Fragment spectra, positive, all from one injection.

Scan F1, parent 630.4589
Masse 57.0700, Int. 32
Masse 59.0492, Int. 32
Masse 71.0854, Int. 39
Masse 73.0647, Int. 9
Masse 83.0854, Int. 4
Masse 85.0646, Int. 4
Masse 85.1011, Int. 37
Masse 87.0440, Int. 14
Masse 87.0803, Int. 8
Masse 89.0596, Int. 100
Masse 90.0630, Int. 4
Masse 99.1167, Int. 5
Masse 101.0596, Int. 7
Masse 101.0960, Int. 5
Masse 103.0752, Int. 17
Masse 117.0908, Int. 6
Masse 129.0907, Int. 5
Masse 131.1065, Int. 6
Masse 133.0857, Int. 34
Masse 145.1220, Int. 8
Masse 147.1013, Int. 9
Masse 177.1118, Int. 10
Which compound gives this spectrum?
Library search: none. Candidate ion formulas, none certain: C34H64NO9+ (97% of fragment height). Fragments with one fitting formula: 89.0596 C4H9O2+, 87.0440 C4H7O2+, 85.1011 C6H13+, 71.0854 C5H11+, 59.0492 C3H7O+, 57.0700 C4H9+. Retention time: 1244 s.

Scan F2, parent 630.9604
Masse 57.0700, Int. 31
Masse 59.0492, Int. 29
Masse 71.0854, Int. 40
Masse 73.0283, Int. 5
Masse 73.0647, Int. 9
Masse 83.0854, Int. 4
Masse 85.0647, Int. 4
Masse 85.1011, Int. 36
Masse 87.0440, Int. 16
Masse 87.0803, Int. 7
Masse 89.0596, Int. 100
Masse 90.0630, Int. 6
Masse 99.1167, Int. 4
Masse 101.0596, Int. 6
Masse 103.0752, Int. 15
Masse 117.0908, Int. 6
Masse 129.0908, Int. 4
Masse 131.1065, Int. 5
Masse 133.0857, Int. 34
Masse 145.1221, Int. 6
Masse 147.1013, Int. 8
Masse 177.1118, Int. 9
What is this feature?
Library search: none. Formula: undetermined. Fragments with one fitting formula: 89.0596 C4H9O2+, 87.0440 C4H7O2+, 85.1011 C6H13+, 73.0283 C3H5O2+, 71.0854 C5H11+, 59.0492 C3H7O+, 57.0700 C4H9+. Retention time: 1244 s.

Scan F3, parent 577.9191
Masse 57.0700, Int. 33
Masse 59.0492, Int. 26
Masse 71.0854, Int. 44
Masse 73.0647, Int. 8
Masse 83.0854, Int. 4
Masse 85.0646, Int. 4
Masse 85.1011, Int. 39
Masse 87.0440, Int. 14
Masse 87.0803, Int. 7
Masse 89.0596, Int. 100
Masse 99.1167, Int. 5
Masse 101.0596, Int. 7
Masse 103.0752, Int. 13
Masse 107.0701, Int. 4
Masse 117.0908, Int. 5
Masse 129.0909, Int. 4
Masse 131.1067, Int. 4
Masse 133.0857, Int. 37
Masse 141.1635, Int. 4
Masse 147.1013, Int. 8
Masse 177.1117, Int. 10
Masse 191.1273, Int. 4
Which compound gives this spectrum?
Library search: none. Formula: undetermined. Fragments with one fitting formula: 99.1167 C7H15+, 89.0596 C4H9O2+, 87.0440 C4H7O2+, 85.1011 C6H13+, 71.0854 C5H11+, 59.0492 C3H7O+, 57.0700 C4H9+. Retention time: 1248 s.

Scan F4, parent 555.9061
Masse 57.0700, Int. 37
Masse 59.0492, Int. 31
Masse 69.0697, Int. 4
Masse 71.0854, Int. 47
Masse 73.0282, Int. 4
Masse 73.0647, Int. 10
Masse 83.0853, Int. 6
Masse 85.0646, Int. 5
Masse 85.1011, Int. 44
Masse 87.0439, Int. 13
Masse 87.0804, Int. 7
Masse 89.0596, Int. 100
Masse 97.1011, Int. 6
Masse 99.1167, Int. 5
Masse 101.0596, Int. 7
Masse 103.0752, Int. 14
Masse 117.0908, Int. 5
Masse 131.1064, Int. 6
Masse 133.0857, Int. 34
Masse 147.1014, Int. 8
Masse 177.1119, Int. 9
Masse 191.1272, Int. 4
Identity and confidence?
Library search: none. Formula: undetermined. Fragments with one fitting formula: 147.1014 C7H15O3+, 89.0596 C4H9O2+, 87.0439 C4H7O2+, 85.1011 C6H13+, 83.0853 C6H11+, 71.0854 C5H11+, 59.0492 C3H7O+, 57.0700 C4H9+. Retention time: 1248 s.

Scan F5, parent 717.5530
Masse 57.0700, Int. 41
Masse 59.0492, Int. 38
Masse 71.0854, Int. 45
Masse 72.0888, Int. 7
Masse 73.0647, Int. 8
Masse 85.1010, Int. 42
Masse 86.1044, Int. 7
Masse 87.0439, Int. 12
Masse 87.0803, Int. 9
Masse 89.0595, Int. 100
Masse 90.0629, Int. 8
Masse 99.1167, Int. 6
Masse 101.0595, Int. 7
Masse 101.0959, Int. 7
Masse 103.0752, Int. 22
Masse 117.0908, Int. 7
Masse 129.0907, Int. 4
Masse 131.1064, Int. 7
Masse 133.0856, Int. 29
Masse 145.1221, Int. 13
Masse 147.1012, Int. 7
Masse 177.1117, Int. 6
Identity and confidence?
Best ion formula, uncertain: C36H78NO12+. The selected precursor is its M+1 isotope peak. Estimated probability 0.67. Retention time: 1249 s.

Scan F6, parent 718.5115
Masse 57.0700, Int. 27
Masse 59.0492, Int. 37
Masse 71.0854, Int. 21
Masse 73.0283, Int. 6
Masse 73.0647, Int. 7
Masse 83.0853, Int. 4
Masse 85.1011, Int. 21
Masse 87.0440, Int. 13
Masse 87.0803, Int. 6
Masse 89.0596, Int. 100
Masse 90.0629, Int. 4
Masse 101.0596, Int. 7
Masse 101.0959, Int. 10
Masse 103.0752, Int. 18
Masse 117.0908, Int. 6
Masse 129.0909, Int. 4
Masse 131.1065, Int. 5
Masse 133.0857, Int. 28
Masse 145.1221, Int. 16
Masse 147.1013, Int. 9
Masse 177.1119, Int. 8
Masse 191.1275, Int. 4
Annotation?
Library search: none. Candidate ion formulas, none certain: C38H72NO11+ (97% of fragment height). Fragments with one fitting formula: 101.0596 C5H9O2+, 89.0596 C4H9O2+, 87.0440 C4H7O2+, 85.1011 C6H13+, 73.0283 C3H5O2+, 71.0854 C5H11+, 59.0492 C3H7O+, 57.0700 C4H9+. Retention time: 1251 s.

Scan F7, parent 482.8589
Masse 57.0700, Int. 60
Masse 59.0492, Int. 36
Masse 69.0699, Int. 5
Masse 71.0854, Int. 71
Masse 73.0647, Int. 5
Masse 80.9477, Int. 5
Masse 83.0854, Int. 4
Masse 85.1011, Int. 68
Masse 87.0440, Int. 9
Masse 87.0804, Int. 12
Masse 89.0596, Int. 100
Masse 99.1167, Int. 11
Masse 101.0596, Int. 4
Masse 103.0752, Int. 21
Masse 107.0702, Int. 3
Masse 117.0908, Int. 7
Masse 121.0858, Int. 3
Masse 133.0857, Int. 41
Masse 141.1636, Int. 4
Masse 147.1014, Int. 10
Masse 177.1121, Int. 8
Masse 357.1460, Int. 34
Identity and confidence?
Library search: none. Formula: undetermined. Fragments with one fitting formula: 99.1167 C7H15+, 89.0596 C4H9O2+, 87.0804 C5H11O+, 87.0440 C4H7O2+, 85.1011 C6H13+, 71.0854 C5H11+, 59.0492 C3H7O+, 57.0700 C4H9+. Retention time: 1252 s.

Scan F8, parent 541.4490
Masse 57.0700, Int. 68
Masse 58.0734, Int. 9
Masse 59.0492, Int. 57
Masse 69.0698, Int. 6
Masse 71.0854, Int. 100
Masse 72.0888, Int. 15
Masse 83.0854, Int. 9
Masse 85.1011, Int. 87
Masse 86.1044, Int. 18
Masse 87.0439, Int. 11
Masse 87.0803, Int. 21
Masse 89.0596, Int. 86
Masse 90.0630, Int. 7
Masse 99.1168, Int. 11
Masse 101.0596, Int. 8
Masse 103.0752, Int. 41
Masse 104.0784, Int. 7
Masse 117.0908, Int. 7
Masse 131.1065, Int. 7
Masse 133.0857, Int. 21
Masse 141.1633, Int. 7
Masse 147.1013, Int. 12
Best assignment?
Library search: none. Formula: undetermined. Fragments with one fitting formula: 99.1168 C7H15+, 89.0596 C4H9O2+, 87.0439 C4H7O2+, 85.1011 C6H13+, 83.0854 C6H11+, 71.0854 C5H11+, 59.0492 C3H7O+, 57.0700 C4H9+. Retention time: 1252 s.

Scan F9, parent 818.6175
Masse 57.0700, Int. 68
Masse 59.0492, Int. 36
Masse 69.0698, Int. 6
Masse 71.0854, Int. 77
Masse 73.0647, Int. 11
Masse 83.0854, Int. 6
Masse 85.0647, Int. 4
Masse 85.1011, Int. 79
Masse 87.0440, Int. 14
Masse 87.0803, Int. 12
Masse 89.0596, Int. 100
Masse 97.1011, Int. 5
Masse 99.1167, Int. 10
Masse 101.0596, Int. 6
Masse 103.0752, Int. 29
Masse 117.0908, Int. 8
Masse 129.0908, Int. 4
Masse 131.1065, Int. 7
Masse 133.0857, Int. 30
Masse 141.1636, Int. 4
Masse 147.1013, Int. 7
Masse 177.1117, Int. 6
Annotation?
Assigned ions: 133.0857 C6H13O3+, 89.0596 C4H9O2+, 85.1011 C6H13+, 71.0854 C5H11+, 59.0492 C3H7O+, 57.0700 C4H9+. Ion C41H88NO14+, likely [M+NH4]+ of C41H84O14; structure open. Likely class: Organooxygen compounds. Estimated probability 0.81. Retention time: 1252 s.
Chance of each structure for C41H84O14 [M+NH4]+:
- CCCCCCCCCCOCC(C)OCC(C)OCC(C)OCC(C)OCC(C)OCCOCCOCCOCCOCCOCCOCCOCCO (in silico): 21%
- not listed: 79%

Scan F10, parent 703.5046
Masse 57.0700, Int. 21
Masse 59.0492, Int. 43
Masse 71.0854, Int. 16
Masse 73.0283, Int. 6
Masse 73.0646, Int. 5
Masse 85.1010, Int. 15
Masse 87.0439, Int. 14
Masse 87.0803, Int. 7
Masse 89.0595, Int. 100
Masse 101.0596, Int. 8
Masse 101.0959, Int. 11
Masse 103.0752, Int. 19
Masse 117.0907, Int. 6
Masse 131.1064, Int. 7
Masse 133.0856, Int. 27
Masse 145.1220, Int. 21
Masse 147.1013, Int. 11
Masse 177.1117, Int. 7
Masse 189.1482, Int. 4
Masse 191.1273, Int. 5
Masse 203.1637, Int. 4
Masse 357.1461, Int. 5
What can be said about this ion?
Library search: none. Formula: undetermined. Fragments with one fitting formula: 89.0595 C4H9O2+, 87.0439 C4H7O2+, 85.1010 C6H13+, 73.0283 C3H5O2+, 71.0854 C5H11+, 59.0492 C3H7O+, 57.0700 C4H9+. Retention time: 1253 s.

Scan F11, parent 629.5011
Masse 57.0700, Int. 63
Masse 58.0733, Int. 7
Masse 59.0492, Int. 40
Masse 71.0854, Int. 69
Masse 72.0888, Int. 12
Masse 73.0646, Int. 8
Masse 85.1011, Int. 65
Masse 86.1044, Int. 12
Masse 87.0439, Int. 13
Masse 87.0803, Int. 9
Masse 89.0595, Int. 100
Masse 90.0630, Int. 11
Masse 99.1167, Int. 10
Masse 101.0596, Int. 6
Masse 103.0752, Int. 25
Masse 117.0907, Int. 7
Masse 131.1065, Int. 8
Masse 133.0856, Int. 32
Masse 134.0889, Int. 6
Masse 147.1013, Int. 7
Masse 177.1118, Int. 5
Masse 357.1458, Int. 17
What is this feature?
Ion C32H70NO10+, likely [M+NH4]+ of C32H66O10; structure open. Likely class: Organooxygen compounds. The selected precursor is its M+1 isotope peak. Estimated probability 0.85. Retention time: 1254 s.

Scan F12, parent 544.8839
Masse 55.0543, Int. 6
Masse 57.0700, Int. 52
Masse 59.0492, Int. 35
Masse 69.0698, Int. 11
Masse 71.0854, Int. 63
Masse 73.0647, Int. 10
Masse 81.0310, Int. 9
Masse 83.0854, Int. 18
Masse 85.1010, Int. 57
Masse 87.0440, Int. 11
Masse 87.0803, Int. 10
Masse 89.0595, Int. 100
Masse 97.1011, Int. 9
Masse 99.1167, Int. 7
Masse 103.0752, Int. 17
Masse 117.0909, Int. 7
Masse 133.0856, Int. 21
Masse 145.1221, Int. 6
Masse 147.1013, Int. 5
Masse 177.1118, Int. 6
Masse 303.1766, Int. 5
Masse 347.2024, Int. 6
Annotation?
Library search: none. Formula: undetermined. Fragments with one fitting formula: 89.0595 C4H9O2+, 87.0440 C4H7O2+, 85.1010 C6H13+, 83.0854 C6H11+, 71.0854 C5H11+, 69.0698 C5H9+, 59.0492 C3H7O+, 57.0700 C4H9+. Retention time: 1254 s.

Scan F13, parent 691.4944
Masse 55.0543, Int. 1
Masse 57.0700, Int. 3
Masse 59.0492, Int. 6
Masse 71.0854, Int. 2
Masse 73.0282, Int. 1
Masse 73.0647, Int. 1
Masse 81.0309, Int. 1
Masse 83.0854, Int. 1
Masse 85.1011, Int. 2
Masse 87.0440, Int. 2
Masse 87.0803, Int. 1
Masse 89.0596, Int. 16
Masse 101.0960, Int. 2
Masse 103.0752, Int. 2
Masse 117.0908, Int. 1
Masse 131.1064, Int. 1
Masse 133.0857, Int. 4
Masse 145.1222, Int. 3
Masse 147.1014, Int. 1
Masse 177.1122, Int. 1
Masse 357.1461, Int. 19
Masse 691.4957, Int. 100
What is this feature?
Best ion formula, uncertain: C35H72NaO11+. Another ion of the same compound would help confirm this. Estimated probability 0.60. Retention time: 1254 s.

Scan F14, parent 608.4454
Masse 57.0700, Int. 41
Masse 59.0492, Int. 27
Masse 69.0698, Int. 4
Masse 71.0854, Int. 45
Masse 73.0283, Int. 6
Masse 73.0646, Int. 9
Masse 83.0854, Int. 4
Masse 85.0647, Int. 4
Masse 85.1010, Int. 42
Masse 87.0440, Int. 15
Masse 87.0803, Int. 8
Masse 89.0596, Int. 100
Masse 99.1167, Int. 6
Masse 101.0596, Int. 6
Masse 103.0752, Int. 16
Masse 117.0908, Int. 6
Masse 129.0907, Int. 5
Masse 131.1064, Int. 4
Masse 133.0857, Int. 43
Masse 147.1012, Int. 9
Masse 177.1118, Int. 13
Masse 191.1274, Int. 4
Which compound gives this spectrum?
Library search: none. Candidate ion formulas, none certain: C30H62N3O9+ (100% of fragment height). Fragments with one fitting formula: 99.1167 C7H15+, 89.0596 C4H9O2+, 87.0440 C4H7O2+, 85.1010 C6H13+, 73.0283 C3H5O2+, 71.0854 C5H11+, 59.0492 C3H7O+, 57.0700 C4H9+. Retention time: 1255 s.

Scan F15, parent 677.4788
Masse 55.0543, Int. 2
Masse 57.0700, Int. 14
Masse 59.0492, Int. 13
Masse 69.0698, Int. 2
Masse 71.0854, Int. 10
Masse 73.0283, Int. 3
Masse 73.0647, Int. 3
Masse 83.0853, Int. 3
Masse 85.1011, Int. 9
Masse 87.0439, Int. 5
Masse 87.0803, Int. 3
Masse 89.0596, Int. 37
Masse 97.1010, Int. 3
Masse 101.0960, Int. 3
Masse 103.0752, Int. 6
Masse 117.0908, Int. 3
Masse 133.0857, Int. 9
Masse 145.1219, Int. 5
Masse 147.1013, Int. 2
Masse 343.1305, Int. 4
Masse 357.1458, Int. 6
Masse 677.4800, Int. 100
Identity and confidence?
Ion C34H70NaO11+, likely [M+Na]+ of C34H70O11; structure open. Likely class: Organooxygen compounds. Another ion of the same compound would help confirm this. Estimated probability 0.89. Retention time: 1255 s.

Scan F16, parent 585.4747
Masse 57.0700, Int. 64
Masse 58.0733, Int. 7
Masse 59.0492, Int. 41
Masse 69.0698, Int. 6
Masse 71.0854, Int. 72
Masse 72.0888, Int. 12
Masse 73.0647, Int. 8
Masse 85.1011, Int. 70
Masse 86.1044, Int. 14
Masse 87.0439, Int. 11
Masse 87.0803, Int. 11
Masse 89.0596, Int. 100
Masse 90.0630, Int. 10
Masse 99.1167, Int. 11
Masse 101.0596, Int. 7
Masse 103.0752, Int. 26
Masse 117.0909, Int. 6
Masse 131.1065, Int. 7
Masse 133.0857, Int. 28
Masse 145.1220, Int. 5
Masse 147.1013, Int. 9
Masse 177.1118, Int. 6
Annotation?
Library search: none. Candidate ion formulas, none certain: C34H65O7+ (86% of fragment height). Fragments with one fitting formula: 101.0596 C5H9O2+, 99.1167 C7H15+, 89.0596 C4H9O2+, 87.0439 C4H7O2+, 85.1011 C6H13+, 71.0854 C5H11+, 59.0492 C3H7O+, 57.0700 C4H9+. Retention time: 1258 s.

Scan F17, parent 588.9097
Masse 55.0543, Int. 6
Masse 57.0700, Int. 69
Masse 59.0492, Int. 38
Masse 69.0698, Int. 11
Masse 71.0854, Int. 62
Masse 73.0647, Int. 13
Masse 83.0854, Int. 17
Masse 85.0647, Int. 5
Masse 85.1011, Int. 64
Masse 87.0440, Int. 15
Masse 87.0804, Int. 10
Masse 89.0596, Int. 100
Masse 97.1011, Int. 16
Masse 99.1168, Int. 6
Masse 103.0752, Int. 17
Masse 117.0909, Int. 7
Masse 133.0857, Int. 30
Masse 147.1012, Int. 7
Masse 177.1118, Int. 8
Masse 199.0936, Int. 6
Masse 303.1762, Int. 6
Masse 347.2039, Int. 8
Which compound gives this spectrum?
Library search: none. Formula: undetermined. Fragments with one fitting formula: 97.1011 C7H13+, 89.0596 C4H9O2+, 87.0440 C4H7O2+, 85.1011 C6H13+, 83.0854 C6H11+, 71.0854 C5H11+, 59.0492 C3H7O+, 57.0700 C4H9+. Retention time: 1258 s.

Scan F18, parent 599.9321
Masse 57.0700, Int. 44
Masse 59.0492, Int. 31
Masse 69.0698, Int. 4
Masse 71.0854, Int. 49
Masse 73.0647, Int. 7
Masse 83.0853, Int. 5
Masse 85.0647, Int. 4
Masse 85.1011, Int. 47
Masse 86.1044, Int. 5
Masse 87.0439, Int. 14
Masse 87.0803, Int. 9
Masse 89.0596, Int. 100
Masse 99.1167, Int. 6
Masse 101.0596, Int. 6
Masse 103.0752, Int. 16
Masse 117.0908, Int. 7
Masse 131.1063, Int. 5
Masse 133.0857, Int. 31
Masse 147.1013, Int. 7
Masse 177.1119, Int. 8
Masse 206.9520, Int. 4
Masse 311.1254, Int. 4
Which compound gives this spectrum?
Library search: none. Formula: undetermined. Fragments with one fitting formula: 99.1167 C7H15+, 89.0596 C4H9O2+, 87.0439 C4H7O2+, 85.1011 C6H13+, 71.0854 C5H11+, 59.0492 C3H7O+, 57.0700 C4H9+. Retention time: 1259 s.

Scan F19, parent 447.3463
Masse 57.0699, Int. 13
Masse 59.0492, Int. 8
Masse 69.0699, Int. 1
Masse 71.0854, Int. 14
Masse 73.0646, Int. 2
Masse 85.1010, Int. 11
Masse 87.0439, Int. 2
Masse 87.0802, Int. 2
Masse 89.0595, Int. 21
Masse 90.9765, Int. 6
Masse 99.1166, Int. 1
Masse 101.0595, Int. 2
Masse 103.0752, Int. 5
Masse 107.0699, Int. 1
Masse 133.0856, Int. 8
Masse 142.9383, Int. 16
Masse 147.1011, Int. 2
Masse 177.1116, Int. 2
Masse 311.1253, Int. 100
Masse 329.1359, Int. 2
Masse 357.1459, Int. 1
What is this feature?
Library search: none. Formula: undetermined. Fragments with one fitting formula: 89.0595 C4H9O2+, 85.1010 C6H13+, 71.0854 C5H11+, 59.0492 C3H7O+, 57.0699 C4H9+. Retention time: 1259 s.

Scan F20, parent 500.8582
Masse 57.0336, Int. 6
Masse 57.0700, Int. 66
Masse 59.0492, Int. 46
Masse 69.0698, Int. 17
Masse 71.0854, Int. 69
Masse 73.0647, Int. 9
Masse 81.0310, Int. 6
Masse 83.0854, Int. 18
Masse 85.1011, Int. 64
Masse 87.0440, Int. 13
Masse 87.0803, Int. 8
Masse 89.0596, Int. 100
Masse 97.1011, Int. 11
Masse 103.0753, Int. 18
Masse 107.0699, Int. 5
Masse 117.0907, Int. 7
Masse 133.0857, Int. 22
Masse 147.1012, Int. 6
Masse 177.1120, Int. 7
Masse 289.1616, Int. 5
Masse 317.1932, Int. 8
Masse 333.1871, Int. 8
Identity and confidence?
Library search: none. Formula: undetermined. Fragments with one fitting formula: 103.0753 C5H11O2+, 89.0596 C4H9O2+, 85.1011 C6H13+, 83.0854 C6H11+, 71.0854 C5H11+, 69.0698 C5H9+, 59.0492 C3H7O+, 57.0700 C4H9+. Retention time: 1263 s.

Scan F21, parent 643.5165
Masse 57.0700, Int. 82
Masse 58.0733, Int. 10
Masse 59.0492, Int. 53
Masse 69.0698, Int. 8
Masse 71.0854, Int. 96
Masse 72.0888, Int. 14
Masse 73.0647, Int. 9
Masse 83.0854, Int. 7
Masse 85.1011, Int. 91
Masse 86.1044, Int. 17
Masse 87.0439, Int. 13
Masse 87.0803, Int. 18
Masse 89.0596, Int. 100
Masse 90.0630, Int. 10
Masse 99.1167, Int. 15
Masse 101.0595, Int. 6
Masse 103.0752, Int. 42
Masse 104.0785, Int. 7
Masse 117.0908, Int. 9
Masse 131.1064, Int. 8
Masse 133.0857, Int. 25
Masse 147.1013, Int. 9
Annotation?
Best ion formula, uncertain: C36H72N2O5P+. The call may need more than this one scan. Estimated probability 0.53. Retention time: 1263 s.
Chance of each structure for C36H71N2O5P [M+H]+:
- CCCCCCCCCC=CCCC=CC(O)C(COP(=O)(O)CCN)NC(=O)CCCCCCCCCCCCCCC: 14%
- not listed: 86%

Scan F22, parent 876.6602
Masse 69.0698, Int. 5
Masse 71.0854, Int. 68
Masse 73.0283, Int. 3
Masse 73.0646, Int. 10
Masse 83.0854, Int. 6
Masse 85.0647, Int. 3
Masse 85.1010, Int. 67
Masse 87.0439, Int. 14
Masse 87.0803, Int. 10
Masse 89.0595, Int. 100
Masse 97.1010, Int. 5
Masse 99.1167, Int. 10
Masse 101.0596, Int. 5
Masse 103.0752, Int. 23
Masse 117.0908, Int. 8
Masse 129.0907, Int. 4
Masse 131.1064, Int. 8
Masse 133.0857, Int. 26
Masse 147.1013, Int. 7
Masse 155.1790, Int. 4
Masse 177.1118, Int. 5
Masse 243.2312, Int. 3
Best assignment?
Tentatively CCCCCCCCCCCCCCCCOCCOCCOCCOCCOCCOCCOCCOCCOCCOCCOCCOCCOCCOCCO or a related isomer (C44H90O15, [M+NH4]+). Likely class: Organooxygen compounds. Estimated probability 0.51. Retention time: 1264 s.

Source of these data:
MS platform: Q Exactive HF
Extract: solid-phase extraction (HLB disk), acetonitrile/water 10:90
Material: river surface water
Setting: river, Luxembourg monitoring
Method: LC-HRMS Q Exactive HF, positive mode
Study: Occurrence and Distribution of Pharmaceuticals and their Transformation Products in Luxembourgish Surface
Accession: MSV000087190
